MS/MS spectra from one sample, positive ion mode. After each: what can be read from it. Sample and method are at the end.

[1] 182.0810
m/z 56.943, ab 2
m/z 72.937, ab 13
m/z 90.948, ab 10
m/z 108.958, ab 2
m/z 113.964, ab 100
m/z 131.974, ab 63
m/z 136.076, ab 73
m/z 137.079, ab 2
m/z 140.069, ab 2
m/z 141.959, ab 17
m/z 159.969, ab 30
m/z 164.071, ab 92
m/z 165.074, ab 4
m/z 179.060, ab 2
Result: Tentative composition C9H12NO3+. Some main peaks are unassigned, so the spectrum may be mixed. RT = 208 s

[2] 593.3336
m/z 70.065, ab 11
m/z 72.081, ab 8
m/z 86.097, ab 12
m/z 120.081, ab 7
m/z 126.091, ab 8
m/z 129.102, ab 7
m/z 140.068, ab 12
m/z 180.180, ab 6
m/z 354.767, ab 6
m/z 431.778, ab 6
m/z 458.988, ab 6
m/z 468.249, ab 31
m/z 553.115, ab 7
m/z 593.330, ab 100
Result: Tentative composition C33H45N4O6+. This ion alone may not settle the call. Confidence 0.71. RT = 213 s.
Peaks:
- 593.330 C33H45N4O6+ precursor
- 468.249 C26H34N3O5+ loss of C7H11NO
- 129.102 C6H13N2O+
- 126.091 C7H12NO+
- 120.081 C8H10N+
- 86.097 C5H12N+
- 72.081 C4H10N+
- 70.065 C4H8N+

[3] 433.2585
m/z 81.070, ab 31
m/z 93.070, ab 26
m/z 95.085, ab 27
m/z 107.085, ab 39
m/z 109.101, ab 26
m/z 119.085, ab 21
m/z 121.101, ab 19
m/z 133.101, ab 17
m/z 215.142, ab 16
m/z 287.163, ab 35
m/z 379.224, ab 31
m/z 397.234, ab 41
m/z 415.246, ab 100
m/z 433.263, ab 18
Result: Ion formula C25H37O6+; adduct and structure open. A better scan would help confirm this. Confidence 0.94. RT = 226 s.
Peaks:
- 433.263 C25H37O6+ precursor
- 415.246 C25H35O5+ loss of H2O
- 287.163 C18H23O3+ loss of C7H14O3
- 215.142 C15H19O+
- 133.101 C10H13+
- 121.101 C9H13+
- 119.085 C9H11+
- 109.101 C8H13+
- 107.085 C8H11+
- 95.085 C7H11+
- 93.070 C7H9+
- 81.070 C6H9+

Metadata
Species: Rattus norvegicus
Instrument: maXis
Study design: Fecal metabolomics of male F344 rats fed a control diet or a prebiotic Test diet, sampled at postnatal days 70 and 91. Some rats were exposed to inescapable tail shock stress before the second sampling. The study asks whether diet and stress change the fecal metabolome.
Material: feces
Method: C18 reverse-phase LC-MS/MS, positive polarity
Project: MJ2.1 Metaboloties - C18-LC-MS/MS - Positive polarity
